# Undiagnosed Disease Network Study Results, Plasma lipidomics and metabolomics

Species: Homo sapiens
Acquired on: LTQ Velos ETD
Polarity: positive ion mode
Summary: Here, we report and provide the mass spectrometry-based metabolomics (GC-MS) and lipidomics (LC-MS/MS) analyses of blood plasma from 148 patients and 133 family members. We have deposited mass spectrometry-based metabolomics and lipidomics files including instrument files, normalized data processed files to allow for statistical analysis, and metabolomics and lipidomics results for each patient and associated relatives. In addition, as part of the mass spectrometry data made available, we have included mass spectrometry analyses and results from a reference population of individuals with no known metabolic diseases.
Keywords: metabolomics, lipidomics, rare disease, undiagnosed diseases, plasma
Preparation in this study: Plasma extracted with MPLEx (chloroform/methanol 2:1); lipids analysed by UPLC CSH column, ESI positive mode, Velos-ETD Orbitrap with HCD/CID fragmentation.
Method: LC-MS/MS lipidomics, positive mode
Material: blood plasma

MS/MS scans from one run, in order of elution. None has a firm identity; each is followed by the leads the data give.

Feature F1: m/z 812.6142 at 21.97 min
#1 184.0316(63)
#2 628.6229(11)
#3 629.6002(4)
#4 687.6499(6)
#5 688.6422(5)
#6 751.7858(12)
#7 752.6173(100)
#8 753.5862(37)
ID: Tentative composition C46H87NO8P+. This scan alone may not settle the call.

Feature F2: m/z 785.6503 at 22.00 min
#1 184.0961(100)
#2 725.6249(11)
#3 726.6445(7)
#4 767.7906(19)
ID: Probably SM 40:2;O2, C45H89N2O6P, as [M+H]+.
Fragment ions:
- 184.0961 C9H14NO3+

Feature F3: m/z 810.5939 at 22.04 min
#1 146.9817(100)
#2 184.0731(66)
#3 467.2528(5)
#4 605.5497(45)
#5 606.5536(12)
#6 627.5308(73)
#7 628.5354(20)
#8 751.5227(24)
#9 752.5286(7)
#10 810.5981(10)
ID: The ion is C44H86NNaO8P+. This scan alone may not settle the call.
Fragment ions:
- 146.9817 C2H5NaO4P+
- 467.2528 C23H41NaO6P+
- 605.5497 C39H73O4+
- 627.5308 C39H72NaO4+ (C5H14NO4P lost)
- 751.5227 C41H77NaO8P+ (C3H9N lost)
- 810.5981 C44H86NNaO8P+ (precursor)

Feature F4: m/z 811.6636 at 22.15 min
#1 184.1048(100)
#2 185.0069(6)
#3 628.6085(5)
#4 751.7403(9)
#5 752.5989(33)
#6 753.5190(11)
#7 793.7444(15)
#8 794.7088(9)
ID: The ion is C47H92N2O6P+. This scan alone may not settle the call. Some main peaks are unassigned, so the spectrum may be mixed.

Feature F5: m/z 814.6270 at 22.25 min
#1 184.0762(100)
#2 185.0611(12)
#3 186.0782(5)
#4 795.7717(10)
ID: Likely formula C46H88NO8P ([M+H]+, ion C46H89NO8P+).
Fragment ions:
- 184.0762 C12H10NO+

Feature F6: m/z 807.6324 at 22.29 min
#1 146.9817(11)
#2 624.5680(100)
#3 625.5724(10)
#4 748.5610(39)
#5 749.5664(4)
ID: A weak lead: SM 40:2;O2, C45H89N2O6P, [M+Na]+.
Fragment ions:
- 146.9817 C2H5NaO4P+
- 748.5610 C42H80NNaO6P+ (C3H9N lost)

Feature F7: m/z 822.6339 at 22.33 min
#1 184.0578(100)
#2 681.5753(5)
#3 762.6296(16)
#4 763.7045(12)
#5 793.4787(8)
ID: Tentative composition C48H89NO7P+. This scan alone may not settle the call.

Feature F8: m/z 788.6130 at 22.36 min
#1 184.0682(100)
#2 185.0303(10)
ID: The ion is C44H87NO8P+. Some main peaks are unassigned, so the spectrum may be mixed.

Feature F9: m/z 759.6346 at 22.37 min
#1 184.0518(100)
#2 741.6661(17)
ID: A weak lead: PE-Cer 41:1;O2, C43H87N2O6P, [M+H]+.

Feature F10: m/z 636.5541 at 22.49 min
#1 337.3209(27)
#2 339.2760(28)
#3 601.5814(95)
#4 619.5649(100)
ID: Tentative composition C39H74NO5+. This scan alone may not settle the call. Some main peaks are unassigned, so the spectrum may be mixed.

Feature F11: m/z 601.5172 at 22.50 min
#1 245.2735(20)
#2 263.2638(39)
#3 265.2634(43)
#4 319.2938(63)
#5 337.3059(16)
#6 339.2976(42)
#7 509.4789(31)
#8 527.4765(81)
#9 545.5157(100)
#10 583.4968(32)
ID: Tentative composition C39H69O4+. This scan alone may not settle the call.

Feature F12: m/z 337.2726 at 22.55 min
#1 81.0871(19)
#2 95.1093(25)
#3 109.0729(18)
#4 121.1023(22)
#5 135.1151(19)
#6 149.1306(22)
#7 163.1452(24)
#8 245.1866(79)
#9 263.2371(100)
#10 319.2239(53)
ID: The ion is C21H37O3+.

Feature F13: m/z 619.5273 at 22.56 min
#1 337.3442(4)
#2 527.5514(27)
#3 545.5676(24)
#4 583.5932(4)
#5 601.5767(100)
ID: Likely inorganic or metal-containing ion.

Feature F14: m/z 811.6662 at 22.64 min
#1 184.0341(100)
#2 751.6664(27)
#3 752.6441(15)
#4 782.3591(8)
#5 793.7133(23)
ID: Tentative composition C47H92N2O6P+. This scan alone may not settle the call. Some main peaks are unassigned, so the spectrum may be mixed.

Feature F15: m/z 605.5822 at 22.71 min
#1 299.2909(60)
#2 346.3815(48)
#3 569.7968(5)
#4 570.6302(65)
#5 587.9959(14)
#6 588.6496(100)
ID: Likely inorganic or metal-containing ion.

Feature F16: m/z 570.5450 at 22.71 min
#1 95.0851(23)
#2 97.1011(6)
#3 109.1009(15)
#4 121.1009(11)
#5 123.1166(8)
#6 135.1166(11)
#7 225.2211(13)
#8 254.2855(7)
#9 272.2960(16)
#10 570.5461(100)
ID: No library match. Formula: undetermined. By mass alone: 135.1166 C10H15+, 123.1166 C9H15+, 121.1009 C9H13+, 109.1009 C8H13+, 97.1011 C7H13+, 95.0851 C7H11+.

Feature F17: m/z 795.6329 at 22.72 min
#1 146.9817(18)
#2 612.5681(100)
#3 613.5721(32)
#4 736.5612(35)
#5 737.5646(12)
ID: Likely formula C44H89N2O6P ([M+Na]+, ion C44H89N2NaO6P+). Class: Sphingolipids.
Fragment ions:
- 146.9817 C2H5NaO4P+
- 736.5612 C41H80NNaO6P+ (C3H9N lost)

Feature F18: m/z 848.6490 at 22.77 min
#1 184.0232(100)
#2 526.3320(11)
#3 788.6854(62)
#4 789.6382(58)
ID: Tentative composition C50H91NO7P+. This scan alone may not settle the call.

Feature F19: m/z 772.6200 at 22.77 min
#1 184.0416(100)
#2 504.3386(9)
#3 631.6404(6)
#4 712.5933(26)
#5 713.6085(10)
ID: Tentative composition C44H87NO7P+. Some main peaks are unassigned, so the spectrum may be mixed.

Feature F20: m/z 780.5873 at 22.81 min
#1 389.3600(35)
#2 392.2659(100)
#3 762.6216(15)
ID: Tentative composition C45H83NO7P+. This scan alone may not settle the call.

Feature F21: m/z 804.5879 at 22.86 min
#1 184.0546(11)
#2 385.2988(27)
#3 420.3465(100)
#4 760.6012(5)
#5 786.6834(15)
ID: The ion is C47H83NO7P+. Class: Glycerophospholipids. This scan alone may not settle the call.
Fragment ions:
- 420.3465 C26H46NO3+
- 760.6012 C46H83NO5P+ (CO2 lost)

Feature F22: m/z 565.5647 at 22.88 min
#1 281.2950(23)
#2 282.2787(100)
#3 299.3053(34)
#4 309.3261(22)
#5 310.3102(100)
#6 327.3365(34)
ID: [M+H]+ of C36H72N2O2; probably N-[2-(hexadecanoylamino)ethyl]octadecanamide, CCCCCCCCCCCCCCCCCC(=O)NCCNC(=O)CCCCCCCCCCCCCCC or a near isomer. Class: Fatty Acyls.
Fragment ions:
- 281.2950 C18H37N2+
- 282.2787 C18H36NO+
- 299.3053 C18H39N2O+
- 309.3261 C20H41N2+
- 310.3102 C20H40NO+
- 327.3365 C20H43N2O+
Candidates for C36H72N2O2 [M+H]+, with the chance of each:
- N-[2-(hexadecanoylamino)ethyl]octadecanamide, CCCCCCCCCCCCCCCCCC(=O)NCCNC(=O)CCCCCCCCCCCCCCC 73%
- something else 27%

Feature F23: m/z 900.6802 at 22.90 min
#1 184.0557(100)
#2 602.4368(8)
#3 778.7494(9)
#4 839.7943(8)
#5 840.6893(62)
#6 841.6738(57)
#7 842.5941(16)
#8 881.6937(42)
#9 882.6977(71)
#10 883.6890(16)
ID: Tentative composition C54H95NO7P+. This scan alone may not settle the call.

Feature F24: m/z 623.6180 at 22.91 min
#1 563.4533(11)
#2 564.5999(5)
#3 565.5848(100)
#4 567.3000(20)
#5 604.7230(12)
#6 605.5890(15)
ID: Likely inorganic or metal-containing ion. This scan alone may not settle the call.

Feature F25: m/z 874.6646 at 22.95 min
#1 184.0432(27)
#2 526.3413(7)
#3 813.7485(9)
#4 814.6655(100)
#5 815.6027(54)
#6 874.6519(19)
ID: Tentative composition C52H93NO7P+. This scan alone may not settle the call.

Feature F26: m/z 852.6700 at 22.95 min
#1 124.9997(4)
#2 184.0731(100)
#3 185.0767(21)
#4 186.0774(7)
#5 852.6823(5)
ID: A weak lead: PC O-42:5, C50H92NO7P, [M+H]+. What was isolated is the M+2 isotope of that ion.

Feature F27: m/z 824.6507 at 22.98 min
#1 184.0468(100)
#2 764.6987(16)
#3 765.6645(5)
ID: Tentative composition C48H91NO7P+. This scan alone may not settle the call.

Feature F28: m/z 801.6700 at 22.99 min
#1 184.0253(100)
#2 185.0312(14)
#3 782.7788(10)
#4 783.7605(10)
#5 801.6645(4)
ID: Tentative composition C46H92N2O6P+. What was isolated is the M+2 isotope of that ion.

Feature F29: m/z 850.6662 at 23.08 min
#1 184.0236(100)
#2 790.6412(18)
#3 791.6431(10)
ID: The ion is C50H93NO7P+. This scan alone may not settle the call.

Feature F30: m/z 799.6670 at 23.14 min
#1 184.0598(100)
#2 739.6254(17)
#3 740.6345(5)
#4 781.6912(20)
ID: The ion is C46H92N2O6P+. This scan alone may not settle the call.

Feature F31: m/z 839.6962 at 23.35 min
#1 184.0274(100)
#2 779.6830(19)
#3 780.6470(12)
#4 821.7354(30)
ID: Probably SM 44:3;O2, C49H95N2O6P, as [M+H]+. This scan alone may not settle the call.
Fragment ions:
- 184.0274 C8H9O3P+•
- 780.6470 C46H89N2O5P+•

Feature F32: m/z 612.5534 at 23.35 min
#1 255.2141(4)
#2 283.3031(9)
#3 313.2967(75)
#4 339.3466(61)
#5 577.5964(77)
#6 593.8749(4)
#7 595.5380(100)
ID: Tentative composition C37H74NO5+.

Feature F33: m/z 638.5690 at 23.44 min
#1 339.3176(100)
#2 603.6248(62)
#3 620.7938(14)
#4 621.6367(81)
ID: Tentative composition C39H76NO5+. This scan alone may not settle the call. Some main peaks are unassigned, so the spectrum may be mixed.

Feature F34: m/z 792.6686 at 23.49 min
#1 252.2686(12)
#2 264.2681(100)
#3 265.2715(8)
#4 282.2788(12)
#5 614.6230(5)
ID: Probably HexCer 42:2;O2, C48H91NO8, as [M+H-H2O]+.
Fragment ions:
- 252.2686 C17H34N+
- 264.2681 C18H34N+
- 282.2788 C18H36NO+
- 614.6230 C42H80NO+ (C6H10O6 lost)
